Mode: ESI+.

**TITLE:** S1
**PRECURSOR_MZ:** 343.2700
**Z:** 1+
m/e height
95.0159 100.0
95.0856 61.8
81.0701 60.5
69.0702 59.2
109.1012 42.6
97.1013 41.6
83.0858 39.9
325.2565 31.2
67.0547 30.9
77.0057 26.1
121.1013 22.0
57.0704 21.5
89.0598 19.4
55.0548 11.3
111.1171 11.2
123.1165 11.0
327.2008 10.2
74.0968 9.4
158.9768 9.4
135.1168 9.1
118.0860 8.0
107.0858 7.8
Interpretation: Fragments with one fitting formula: 135.1168 C10H15+, 123.1165 C9H15+, 121.1013 C9H13+, 118.0860 C5H12NO2+, 111.1171 C8H15+, 109.1012 C8H13+, 107.0858 C8H11+, 97.1013 C7H13+, 95.0856 C7H11+, 89.0598 C4H9O2+, 83.0858 C6H11+, 81.0701 C6H9+, 74.0968 C4H12N+, 69.0702 C5H9+, 67.0547 C5H7+, 57.0704 C4H9+, 55.0548 C4H7+. Commonly read as 89.0598 (polyethylene glycol unit), though other structures fit. No confident formula. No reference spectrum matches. Retention 5.0 min.

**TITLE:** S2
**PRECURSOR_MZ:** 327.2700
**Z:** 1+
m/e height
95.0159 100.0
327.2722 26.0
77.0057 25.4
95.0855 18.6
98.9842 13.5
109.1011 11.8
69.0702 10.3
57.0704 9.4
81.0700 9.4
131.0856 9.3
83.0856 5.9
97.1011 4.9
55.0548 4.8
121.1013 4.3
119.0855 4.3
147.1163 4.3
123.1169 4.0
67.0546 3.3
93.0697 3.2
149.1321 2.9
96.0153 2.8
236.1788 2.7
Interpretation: Tentative composition C23H35O+. This scan alone may not settle the call. Some main peaks are unassigned, so the spectrum may be mixed. Retention 5.0 min.

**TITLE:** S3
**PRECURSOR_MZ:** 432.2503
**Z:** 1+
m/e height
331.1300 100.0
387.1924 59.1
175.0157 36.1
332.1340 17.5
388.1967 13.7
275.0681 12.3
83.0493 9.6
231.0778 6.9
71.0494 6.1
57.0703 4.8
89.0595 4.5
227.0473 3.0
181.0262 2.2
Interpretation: Precursor loses C2H7N to 387.1924. Fragments with one fitting formula: 83.0493 C5H7O+, 71.0494 C4H7O+. Candidate ion formulas, none certain: C21H39NO6P+ (79% of fragment height). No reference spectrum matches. Retention 4.8 min.

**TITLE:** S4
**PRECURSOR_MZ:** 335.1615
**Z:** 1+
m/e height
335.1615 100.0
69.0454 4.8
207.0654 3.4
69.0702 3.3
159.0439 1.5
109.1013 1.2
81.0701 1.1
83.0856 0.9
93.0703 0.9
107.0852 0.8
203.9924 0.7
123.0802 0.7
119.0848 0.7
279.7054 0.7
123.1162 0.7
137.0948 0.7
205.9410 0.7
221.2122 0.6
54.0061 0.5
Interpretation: Fragments with one fitting formula: 123.1162 C9H15+, 119.0848 C9H11+, 109.1013 C8H13+, 107.0852 C8H11+, 93.0703 C7H9+, 83.0856 C6H11+, 81.0701 C6H9+, 69.0702 C5H9+, 69.0454 C3H5N2+. Candidate ion formulas, none certain: C18H19N6O+ (73% of fragment height); C17H23N2O5+ (75% of fragment height). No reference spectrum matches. Retention 5.0 min.

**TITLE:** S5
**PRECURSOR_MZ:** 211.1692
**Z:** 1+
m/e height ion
168.0768 100.0
211.1691 74.5 C13H23O2+ (precursor)
111.0804 65.8 C7H11O+
57.0703 33.9 C4H9+
101.0961 32.4 C6H13O+
152.0065 31.3
85.0285 28.5 C4H5O2+
150.0661 23.8
109.1010 22.9 C8H13+
83.0856 20.1 C6H11+
95.0854 18.6 C7H11+
137.0958 17.9 C9H13O+ (C4H10O lost)
193.1585 16.2 C13H21O+ (H2O lost)
69.0702 14.4 C5H9+
81.0700 12.1 C6H9+
169.0800 11.8
71.0130 11.7 C3H3O2+
59.0497 10.8 C3H7O+
127.0754 10.8 C7H11O2+ (C6H12 lost)
167.1544 9.8
55.0548 9.3 C4H7+
151.0697 9.2
Interpretation: C13H23O2+; most likely C13H22O2 as [M+H]+. No structure assigned. Retention 5.0 min.

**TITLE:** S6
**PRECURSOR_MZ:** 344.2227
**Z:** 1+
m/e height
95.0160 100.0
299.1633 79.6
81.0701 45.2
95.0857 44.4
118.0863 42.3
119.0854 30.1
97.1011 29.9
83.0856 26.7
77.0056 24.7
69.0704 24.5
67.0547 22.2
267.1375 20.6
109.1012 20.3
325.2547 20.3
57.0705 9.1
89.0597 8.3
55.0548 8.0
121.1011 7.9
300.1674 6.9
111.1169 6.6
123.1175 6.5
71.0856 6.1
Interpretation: Fragments with one fitting formula: 123.1175 C9H15+, 121.1011 C9H13+, 119.0854 C9H11+, 118.0863 C5H12NO2+, 111.1169 C8H15+, 109.1012 C8H13+, 97.1011 C7H13+, 95.0857 C7H11+, 89.0597 C4H9O2+, 83.0856 C6H11+, 81.0701 C6H9+, 71.0856 C5H11+, 69.0704 C5H9+, 67.0547 C5H7+, 57.0705 C4H9+, 55.0548 C4H7+. No confident formula. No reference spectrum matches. Retention 5.0 min.

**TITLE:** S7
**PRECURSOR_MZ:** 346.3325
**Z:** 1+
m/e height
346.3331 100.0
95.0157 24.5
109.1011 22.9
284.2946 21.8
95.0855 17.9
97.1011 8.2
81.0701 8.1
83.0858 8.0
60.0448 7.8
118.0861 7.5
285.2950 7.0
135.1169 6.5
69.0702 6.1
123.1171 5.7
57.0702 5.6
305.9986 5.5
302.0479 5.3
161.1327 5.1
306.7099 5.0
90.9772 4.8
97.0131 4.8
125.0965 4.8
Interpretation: Fragments with one fitting formula: 135.1169 C10H15+, 125.0965 C8H13O+, 123.1171 C9H15+, 118.0861 C5H12NO2+, 109.1011 C8H13+, 97.1011 C7H13+, 95.0855 C7H11+, 83.0858 C6H11+, 81.0701 C6H9+, 69.0702 C5H9+, 60.0448 C2H6NO+, 57.0702 C4H9+. No confident formula. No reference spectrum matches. Retention 4.9 min.

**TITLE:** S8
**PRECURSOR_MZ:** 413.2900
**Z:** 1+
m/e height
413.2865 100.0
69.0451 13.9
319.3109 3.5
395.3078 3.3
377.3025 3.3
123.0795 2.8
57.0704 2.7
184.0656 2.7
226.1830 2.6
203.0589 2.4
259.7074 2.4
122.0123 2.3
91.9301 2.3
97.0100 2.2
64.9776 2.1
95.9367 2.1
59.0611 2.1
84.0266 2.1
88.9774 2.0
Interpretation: Fragments with one fitting formula: 69.0451 C3H5N2+, 59.0611 C2H7N2+, 57.0704 C4H9+. No confident formula. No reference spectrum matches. Retention 4.8 min.

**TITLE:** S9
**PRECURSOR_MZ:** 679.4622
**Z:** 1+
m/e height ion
679.4595 100.0 C33H68NaO12+ (precursor)
135.0803 97.7 C9H11O+
209.1173 59.4 C12H17O3+
493.2595 18.6 C21H42NaO11+
64.9778 14.5
494.2607 7.2
136.0836 6.5
89.0598 5.8 C4H9O2+
210.1203 4.9
107.0488 4.8 C7H7O+
325.1804 4.6 C21H25O3+
162.0759 4.4
657.6100 4.1
133.0850 3.7
266.7692 3.4
217.0911 3.1
Interpretation: Likely PPG (11), CC(O)COC(C)COC(C)COC(C)COC(C)COC(C)COC(C)COC(C)COC(C)COC(C)COC(C)CO (C33H68O12, [M+Na]+). Class: Organooxygen compounds. Another ion of the same compound would help confirm this. Retention 4.9 min.

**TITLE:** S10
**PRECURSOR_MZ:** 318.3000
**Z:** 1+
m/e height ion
318.2998 100.0 C18H40NO3+ (precursor)
270.2787 34.3 C17H36NO+ (CH4O2 lost)
88.0758 9.4 C4H10NO+
122.0808 8.6 C4H12NO3+
271.2823 7.2
57.0704 6.6 C4H9+
91.0542 6.0 C7H7+
74.0603 5.9 C3H8NO+
56.0499 5.3 C3H6N+
58.0656 5.2 C3H8N+
69.0701 4.8 C5H9+
118.0860 4.1 C5H12NO2+
83.0855 4.1 C6H11+
71.0858 4.0 C5H11+
300.2896 3.9 C18H38NO2+ (H2O lost)
95.0854 3.7 C7H11+
81.0699 3.6 C6H9+
97.1010 3.5 C7H13+
60.0448 3.2 C2H6NO+
109.1012 1.6 C8H13+
85.1009 1.6 C6H13+
67.0546 1.4 C5H7+
Interpretation: Tentatively N,N-bis(2-hydroxyethyl)tetradecan-1-amine oxide, CCCCCCCCCCCCCC[N+]([O-])(CCO)CCO or a related isomer (C18H39NO3, [M+H]+). Retention 4.9 min.
Chance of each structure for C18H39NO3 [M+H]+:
  0.66 N,N-bis(2-hydroxyethyl)tetradecan-1-amine oxide, CCCCCCCCCCCCCC[N+]([O-])(CCO)CCO
  0.34 other

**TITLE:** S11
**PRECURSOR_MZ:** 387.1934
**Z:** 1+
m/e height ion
331.1302 100.0 C17H19N2O5+ (C4H8 lost)
175.0154 67.7
83.0493 19.0 C5H7O+
332.1342 18.1
275.0679 17.2 C13H11N2O5+
387.1944 14.2 C21H27N2O5+ (precursor)
71.0494 10.3 C4H7O+
57.0705 9.0 C4H9+
101.0598 7.1 C5H9O2+
297.1223 6.6 C17H17N2O3+ (C4H10O2 lost)
231.0776 6.6 C12H11N2O3+
89.0598 5.8
74.0967 3.5
176.0193 2.3
58.9610 2.1
227.0477 2.0
Interpretation: Tentative composition C21H27N2O5+. Retention 4.8 min.

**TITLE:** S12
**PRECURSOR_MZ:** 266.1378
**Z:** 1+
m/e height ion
224.0918 100.0 C11H14NO4+ (C3H6 lost)
196.0603 53.7 C9H10NO4+ (C5H10 lost)
109.1013 22.3 C8H13+
87.0441 20.6 C4H7O2+
266.1383 20.6 C14H20NO4+ (precursor)
95.0855 16.1 C7H11+
225.0949 12.5
121.1013 11.0 C9H13+
123.1170 10.7 C9H15+
81.0701 10.6 C6H9+
69.0703 9.9 C5H9+
249.1854 7.7
83.0857 5.0 C6H11+
119.0855 5.0 C9H11+
71.0859 4.5 C5H11+
151.1121 4.3 C10H15O+
57.0704 4.1 C4H9+
67.0546 3.9
135.1167 3.7
161.1326 3.6
147.1173 3.6
85.0650 3.4
Interpretation: Tentative composition C14H20NO4+. This spectrum alone may not be enough to confirm it. Retention 4.9 min.

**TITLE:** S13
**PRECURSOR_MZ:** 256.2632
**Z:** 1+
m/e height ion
256.2633 100.0 C16H34NO+ (precursor)
83.0857 70.5 C6H11+
214.2528 66.5 C14H32N+ (C2H2O lost)
57.0704 58.3 C4H9+
97.1010 56.5 C7H13+
195.1378 54.2
227.2374 49.3 C15H31O+ (CH3N lost)
109.1008 45.0 C8H13+
69.0702 44.6 C5H9+
71.0859 37.5 C5H11+
95.0855 34.8 C7H11+
215.2567 26.0
81.0700 15.0 C6H9+
123.1168 14.4 C9H15+
121.1008 13.8 C9H13+
85.1013 13.5 C6H13+
111.1166 13.4 C8H15+
107.0856 13.3 C8H11+
89.0597 12.6
55.0547 12.2 C4H7+
151.1479 12.0
95.0492 11.8
Interpretation: C16H34NO+; most likely C16H33NO as [M+H]+. No structure assigned. Retention 5.0 min.

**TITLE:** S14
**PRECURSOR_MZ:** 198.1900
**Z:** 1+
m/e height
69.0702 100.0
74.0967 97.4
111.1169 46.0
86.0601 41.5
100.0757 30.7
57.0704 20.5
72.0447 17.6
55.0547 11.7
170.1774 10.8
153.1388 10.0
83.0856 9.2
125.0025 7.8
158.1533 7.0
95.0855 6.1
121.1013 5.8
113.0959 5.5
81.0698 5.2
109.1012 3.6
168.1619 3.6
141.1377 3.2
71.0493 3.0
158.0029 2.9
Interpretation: No confident formula. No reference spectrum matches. Retention 4.8 min.

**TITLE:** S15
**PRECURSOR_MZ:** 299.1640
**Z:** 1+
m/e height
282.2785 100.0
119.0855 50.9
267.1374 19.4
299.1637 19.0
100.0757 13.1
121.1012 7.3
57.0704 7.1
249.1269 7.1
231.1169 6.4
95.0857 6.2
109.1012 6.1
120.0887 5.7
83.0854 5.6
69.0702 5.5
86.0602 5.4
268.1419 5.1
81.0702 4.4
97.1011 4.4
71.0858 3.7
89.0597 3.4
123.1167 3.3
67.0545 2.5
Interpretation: Tentative composition C19H23O3+. Some main peaks are unassigned, so the spectrum may be mixed. Retention 5.0 min.

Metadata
MS platform: Q Exactive
This injection: run type: blank
Study: ONR MouseStudy
Tags: Sleep Disruption
